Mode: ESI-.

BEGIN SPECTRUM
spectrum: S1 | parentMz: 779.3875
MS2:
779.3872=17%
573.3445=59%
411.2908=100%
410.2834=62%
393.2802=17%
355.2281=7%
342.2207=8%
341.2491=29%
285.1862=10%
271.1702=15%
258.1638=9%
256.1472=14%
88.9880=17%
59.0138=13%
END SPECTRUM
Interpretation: By mass alone: 59.0138 C2H3O2-. Formula: undetermined. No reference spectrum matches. Collision energy 27.5.

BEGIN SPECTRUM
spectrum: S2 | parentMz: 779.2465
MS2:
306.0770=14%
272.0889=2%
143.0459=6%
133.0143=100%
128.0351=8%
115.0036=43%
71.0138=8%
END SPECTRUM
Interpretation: By mass alone: 143.0459 C5H7N2O3-, 128.0351 C5H6NO3-, 115.0036 C4H3O4-, 71.0138 C3H3O2-. Formula: undetermined. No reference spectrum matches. Collision energy 27.5.

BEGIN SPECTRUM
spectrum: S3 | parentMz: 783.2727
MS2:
783.2716=100% C36H47O19- precursor
695.2596=7%
469.1721=14% C22H29O11-
225.0768=8% C11H13O5-
223.0613=17% C11H11O5-
210.0536=12% C10H10O5-•
205.0507=74% C11H9O4-
195.0664=45% C10H11O4-
191.0349=5% C10H7O4-
190.0274=17% C10H6O4-•
180.0427=27% C9H8O4-•
165.0194=10% C8H5O4-
164.0480=9% C9H8O3-•
87.0086=12% C3H3O3-
END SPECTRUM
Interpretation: Ion C36H47O19-, likely [M-H]- of C36H48O19; structure open. Collision energy 27.5.

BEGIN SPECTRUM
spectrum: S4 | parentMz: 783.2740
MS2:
783.2723=100% C36H47O19- precursor
695.2534=7% C33H43O16- (C3H4O3 lost)
469.1700=10% C22H29O11-
225.0766=7% C11H13O5-
223.0609=12% C11H11O5-
210.0530=7%
205.0508=73% C11H9O4-
195.0663=40% C10H11O4-
190.0270=17% C10H6O4-•
180.0430=19% C9H8O4-•
165.0193=6% C8H5O4-
164.0480=9% C9H8O3-•
101.0243=8% C4H5O3-
59.0139=9% C2H3O2-
END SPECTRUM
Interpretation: Ion C36H47O19-, likely [M-H]- of C36H48O19; structure open. Collision energy 27.5.

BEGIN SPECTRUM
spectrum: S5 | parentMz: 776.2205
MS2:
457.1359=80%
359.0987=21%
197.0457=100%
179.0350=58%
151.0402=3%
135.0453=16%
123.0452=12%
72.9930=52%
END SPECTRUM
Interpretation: By mass alone: 123.0452 C7H7O2-, 72.9930 C2HO3-. Formula: undetermined. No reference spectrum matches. Collision energy 27.5.

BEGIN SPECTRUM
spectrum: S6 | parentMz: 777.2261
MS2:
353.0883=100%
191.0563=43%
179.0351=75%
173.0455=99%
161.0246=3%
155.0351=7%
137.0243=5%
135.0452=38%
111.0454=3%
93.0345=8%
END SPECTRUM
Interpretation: By mass alone: 155.0351 C7H7O4-, 93.0345 C6H5O-. Formula: undetermined. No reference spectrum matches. Collision energy 27.5.

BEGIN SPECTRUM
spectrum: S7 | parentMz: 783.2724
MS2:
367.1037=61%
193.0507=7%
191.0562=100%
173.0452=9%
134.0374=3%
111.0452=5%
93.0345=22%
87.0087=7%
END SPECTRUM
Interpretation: By mass alone: 93.0345 C6H5O-, 87.0087 C3H3O3-. Formula: undetermined. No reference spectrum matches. Collision energy 27.5.

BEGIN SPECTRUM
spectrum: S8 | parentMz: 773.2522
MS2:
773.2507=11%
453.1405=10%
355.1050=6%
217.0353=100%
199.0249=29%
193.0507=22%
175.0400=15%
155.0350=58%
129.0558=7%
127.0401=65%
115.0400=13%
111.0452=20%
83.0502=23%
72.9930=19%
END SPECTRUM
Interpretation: By mass alone: 129.0558 C6H9O3-, 127.0401 C6H7O3-, 115.0400 C5H7O3-, 111.0452 C6H7O2-, 83.0502 C5H7O-, 72.9930 C2HO3-. Formula: undetermined. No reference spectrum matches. Collision energy 27.5.

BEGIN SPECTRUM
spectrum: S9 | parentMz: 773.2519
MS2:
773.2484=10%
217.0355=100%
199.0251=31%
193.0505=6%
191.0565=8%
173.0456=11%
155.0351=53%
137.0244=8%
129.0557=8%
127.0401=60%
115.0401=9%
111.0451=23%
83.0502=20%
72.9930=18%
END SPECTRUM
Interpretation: By mass alone: 129.0557 C6H9O3-, 127.0401 C6H7O3-, 115.0401 C5H7O3-, 111.0451 C6H7O2-, 83.0502 C5H7O-, 72.9930 C2HO3-. Formula: undetermined. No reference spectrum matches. Collision energy 27.5.

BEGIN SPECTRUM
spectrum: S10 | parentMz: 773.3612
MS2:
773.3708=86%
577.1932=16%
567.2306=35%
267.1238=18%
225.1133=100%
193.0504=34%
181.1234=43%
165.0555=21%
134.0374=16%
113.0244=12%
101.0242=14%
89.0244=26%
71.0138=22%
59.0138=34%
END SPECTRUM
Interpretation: By mass alone: 113.0244 C5H5O3-, 101.0242 C4H5O3-, 89.0244 C3H5O3-, 71.0138 C3H3O2-, 59.0138 C2H3O2-. Formula: undetermined. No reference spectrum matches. Collision energy 27.5.

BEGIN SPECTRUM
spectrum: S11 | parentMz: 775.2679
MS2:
775.2677=100% C34H47O20- precursor
267.0723=69% C9H15O9-
249.0615=20% C9H13O8-
237.0774=6% C12H13O5-
193.0505=6% C10H9O4-
163.0402=38% C9H7O3-
145.0296=16% C9H5O2-
119.0502=17% C8H7O-
113.0245=28% C5H5O3-
99.0087=6% C4H3O3-
85.0295=9% C4H5O2-
75.0088=7% C2H3O3-
71.0138=10% C3H3O2-
59.0139=6% C2H3O2-
END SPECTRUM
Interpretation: Ion C34H47O20-, likely [M-H]- of C34H48O20; structure open. Collision energy 27.5.

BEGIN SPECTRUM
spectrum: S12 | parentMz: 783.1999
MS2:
783.2001=78% C34H39O21- precursor
301.0349=4% C15H9O7-
300.0279=8%
283.0251=100%
272.0329=7%
257.0460=2%
256.0378=5%
255.0302=20%
227.0354=3%
175.0039=7%
163.0035=3%
END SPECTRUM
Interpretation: Best ion formula, uncertain: C34H39O21-. Collision energy 27.5.

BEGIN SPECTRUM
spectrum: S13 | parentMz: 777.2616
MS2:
777.2645=100% C37H45O18- precursor
679.2253=23% C32H39O16- (C5H6O2 lost)
531.1885=10% C27H31O11-
179.0569=3% C6H11O6-
177.0558=3% C10H9O3-
162.0316=5%
119.0350=12% C4H7O4-
115.0400=25% C5H7O3-
113.0245=10% C5H5O3-
101.0245=18% C4H5O3-
89.0244=40% C3H5O3-
87.0087=10% C3H3O3-
71.0138=26% C3H3O2-
59.0138=57% C2H3O2-
END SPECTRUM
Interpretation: Best ion formula, uncertain: C37H45O18-. Collision energy 27.5.

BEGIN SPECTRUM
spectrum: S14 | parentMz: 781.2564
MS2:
443.1667=3%
337.0932=46% C16H17O8-
211.0767=2%
191.0561=6% C7H11O6-
173.0455=100% C7H9O5-
163.0401=21% C9H7O3-
161.0245=2%
155.0347=7% C7H7O4-
137.0246=4%
119.0501=6% C8H7O-
111.0450=4%
93.0345=9% C6H5O-
END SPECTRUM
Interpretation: Best ion formula, uncertain: C36H45O19-. Collision energy 27.5.

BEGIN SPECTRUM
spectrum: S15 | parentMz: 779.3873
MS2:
779.3884=100% C40H59O15- precursor
617.3338=24% C34H49O10-
573.3431=18% C33H49O8-
437.2710=4% C28H37O4-
411.2920=4% C27H39O3-
258.1626=21% C17H22O2-•
256.1469=4% C17H20O2-•
113.0245=6% C5H5O3-
101.0243=16% C4H5O3-
89.0245=20% C3H5O3-
85.0293=5% C4H5O2-
78.9590=4%
71.0139=19% C3H3O2-
59.0138=35% C2H3O2-
END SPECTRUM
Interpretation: Best ion formula, uncertain: C40H59O15-. Collision energy 27.5.

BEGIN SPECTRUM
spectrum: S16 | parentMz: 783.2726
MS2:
783.2712=100% C36H47O19- precursor
469.1724=9% C22H29O11-
223.0615=13% C11H11O5-
205.0507=69% C11H9O4-
195.0664=25% C10H11O4-
190.0273=16% C10H6O4-•
180.0431=13% C9H8O4-•
165.0195=7% C8H5O4-
164.0478=13% C9H8O3-•
101.0244=7% C4H5O3-
89.0244=10% C3H5O3-
87.0086=13% C3H3O3-
71.0138=6% C3H3O2-
59.0139=12% C2H3O2-
END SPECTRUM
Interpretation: Ion C36H47O19-, likely [M-H]- of C36H48O19; structure open. Collision energy 27.5.

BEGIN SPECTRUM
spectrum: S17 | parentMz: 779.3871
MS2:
779.3890=100% C40H59O15- precursor
735.3989=20% C39H59O13- (CO2 lost)
573.3448=50% C33H49O8-
555.3337=18% C33H47O7-
504.2732=14% C28H40O8-•
411.2918=29% C27H39O3-
410.2841=19% C27H38O3-•
341.2507=9%
258.1632=22% C17H22O2-•
256.1480=8% C17H20O2-•
101.0243=20% C4H5O3-
89.0244=23% C3H5O3-
71.0138=19% C3H3O2-
59.0139=31% C2H3O2-
END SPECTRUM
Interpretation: Best ion formula, uncertain: C40H59O15-. Collision energy 27.5.

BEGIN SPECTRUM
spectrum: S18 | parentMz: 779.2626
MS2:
359.0989=12% C15H19O10-
197.0457=100% C9H9O5-
182.0222=28% C8H6O5-•
153.0558=6% C8H9O3-
138.0323=6%
END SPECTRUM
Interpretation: Best ion formula, uncertain: C33H47O21-. Collision energy 27.5.

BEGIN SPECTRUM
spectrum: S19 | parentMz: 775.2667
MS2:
775.2678=100% C34H47O20- precursor
413.1091=5% C18H21O11-
267.0723=69% C9H15O9-
249.0616=21% C9H13O8-
237.0771=5% C12H13O5-
163.0401=32% C9H7O3-
145.0296=18% C9H5O2-
119.0502=16% C8H7O-
113.0245=25% C5H5O3-
99.0090=6% C4H3O3-
85.0295=11% C4H5O2-
75.0086=9% C2H3O3-
71.0138=7% C3H3O2-
59.0138=7% C2H3O2-
END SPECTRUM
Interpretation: Ion C34H47O20-, likely [M-H]- of C34H48O20; structure open. Collision energy 27.5.

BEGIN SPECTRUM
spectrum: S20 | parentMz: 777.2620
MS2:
777.2611=52% C37H45O18- precursor
617.2245=9% C31H37O13-
567.2075=13% C27H35O13-
469.1718=28% C22H29O11-
223.0614=10% C11H11O5-
205.0508=100% C11H9O4-
190.0273=28% C10H6O4-•
165.0558=9% C9H9O3-
164.0482=12% C9H8O3-•
150.0323=22% C8H6O3-•
101.0247=9% C4H5O3-
89.0245=9% C3H5O3-
71.0138=10% C3H3O2-
59.0139=15% C2H3O2-
END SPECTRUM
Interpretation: Ion C37H45O18-, likely [M-H]- of C37H46O18; structure open. Collision energy 27.5.

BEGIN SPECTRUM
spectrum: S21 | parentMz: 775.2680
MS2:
775.2676=100% C34H47O20- precursor
267.0722=65% C9H15O9-
249.0616=24% C9H13O8-
237.0770=5% C12H13O5-
191.0560=5% C7H11O6-
163.0401=45% C9H7O3-
145.0293=16% C9H5O2-
119.0502=19% C8H7O-
113.0243=23% C5H5O3-
99.0087=7% C4H3O3-
85.0294=9% C4H5O2-
75.0087=8% C2H3O3-
71.0138=7% C3H3O2-
59.0137=7% C2H3O2-
END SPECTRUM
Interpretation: Ion C34H47O20-, likely [M-H]- of C34H48O20; structure open. Collision energy 27.5.

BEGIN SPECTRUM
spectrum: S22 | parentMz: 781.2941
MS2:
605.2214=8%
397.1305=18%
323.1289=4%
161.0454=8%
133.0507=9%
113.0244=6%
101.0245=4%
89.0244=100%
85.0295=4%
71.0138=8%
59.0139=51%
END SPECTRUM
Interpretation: By mass alone: 113.0244 C5H5O3-, 89.0244 C3H5O3-, 71.0138 C3H3O2-, 59.0139 C2H3O2-. Formula: undetermined. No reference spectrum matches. Collision energy 27.5.

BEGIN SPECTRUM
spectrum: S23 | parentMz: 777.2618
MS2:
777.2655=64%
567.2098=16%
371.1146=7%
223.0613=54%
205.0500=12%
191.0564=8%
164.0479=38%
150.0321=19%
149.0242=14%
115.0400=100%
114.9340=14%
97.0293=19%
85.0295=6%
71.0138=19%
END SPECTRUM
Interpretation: By mass alone: 115.0400 C5H7O3-, 97.0293 C5H5O2-, 85.0295 C4H5O2-, 71.0138 C3H3O2-. Formula: undetermined. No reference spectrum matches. Collision energy 27.5.

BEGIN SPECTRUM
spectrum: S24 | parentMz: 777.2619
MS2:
499.1607=6% C26H27O10-
457.1509=100% C24H25O9-
415.1393=12% C22H23O8-
385.1291=23% C21H21O7-
370.1065=14% C20H18O7-•
355.0826=5% C19H15O7-
341.1397=19% C20H21O5-
326.1164=41% C19H18O5-•
311.0927=9% C18H15O5-
191.0556=12% C7H11O6-
115.0399=2%
101.0244=6% C4H5O3-
71.0139=2%
59.0138=90% C2H3O2-
END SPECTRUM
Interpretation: Best ion formula, uncertain: C37H45O18-. Collision energy 27.5.

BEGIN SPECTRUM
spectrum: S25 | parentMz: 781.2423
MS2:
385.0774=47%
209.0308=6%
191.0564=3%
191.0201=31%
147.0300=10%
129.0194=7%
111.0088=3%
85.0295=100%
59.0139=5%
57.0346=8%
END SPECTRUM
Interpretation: By mass alone: 129.0194 C5H5O4-, 85.0295 C4H5O2-, 57.0346 C3H5O-. Formula: undetermined. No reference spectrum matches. Collision energy 27.5.

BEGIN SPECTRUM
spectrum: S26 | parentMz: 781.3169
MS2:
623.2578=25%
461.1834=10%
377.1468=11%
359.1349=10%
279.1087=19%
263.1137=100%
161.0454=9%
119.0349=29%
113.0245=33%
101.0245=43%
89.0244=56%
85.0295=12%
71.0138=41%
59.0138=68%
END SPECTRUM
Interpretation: By mass alone: 113.0245 C5H5O3-, 101.0245 C4H5O3-, 89.0244 C3H5O3-, 85.0295 C4H5O2-, 71.0138 C3H3O2-, 59.0138 C2H3O2-. Formula: undetermined. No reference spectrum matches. Collision energy 27.5.

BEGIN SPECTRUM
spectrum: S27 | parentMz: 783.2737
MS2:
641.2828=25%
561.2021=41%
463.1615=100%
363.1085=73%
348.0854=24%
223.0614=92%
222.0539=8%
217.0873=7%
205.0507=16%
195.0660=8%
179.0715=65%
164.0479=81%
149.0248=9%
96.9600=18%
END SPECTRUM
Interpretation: Formula: undetermined. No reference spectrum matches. Collision energy 27.5.

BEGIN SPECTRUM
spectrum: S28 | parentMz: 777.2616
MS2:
777.2632=100% C37H45O18- precursor
717.2401=9% C35H41O16- (C2H4O2 lost)
629.2228=27% C32H37O13-
599.1773=11% C30H31O13-
583.1857=9%
383.1137=24% C21H19O7-
368.0919=35% C20H16O7-•
324.1041=15%
309.1141=28% C19H17O4-
309.0816=12% C11H17O10-
191.0564=11% C7H11O6-
89.0245=8% C3H5O3-
71.0139=8% C3H3O2-
59.0138=32% C2H3O2-
END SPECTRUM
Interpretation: Best ion formula, uncertain: C37H45O18-. Collision energy 27.5.

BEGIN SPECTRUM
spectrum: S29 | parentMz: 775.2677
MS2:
775.2678=100% C34H47O20- precursor
455.1569=22% C21H27O11-
267.0723=63% C9H15O9-
249.0619=21% C9H13O8-
193.0508=12% C10H9O4-
175.0400=20% C10H7O3-
163.0401=32% C9H7O3-
145.0295=14% C9H5O2-
135.0298=10% C4H7O5-
119.0502=12% C8H7O-
113.0245=21% C5H5O3-
85.0295=9% C4H5O2-
75.0087=7% C2H3O3-
71.0137=8% C3H3O2-
END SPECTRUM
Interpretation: Ion C34H47O20-, likely [M-H]- of C34H48O20; structure open. Collision energy 27.5.

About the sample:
Species named by the depositors: Coptis chinensis
Instrument: Q Exactive
Title: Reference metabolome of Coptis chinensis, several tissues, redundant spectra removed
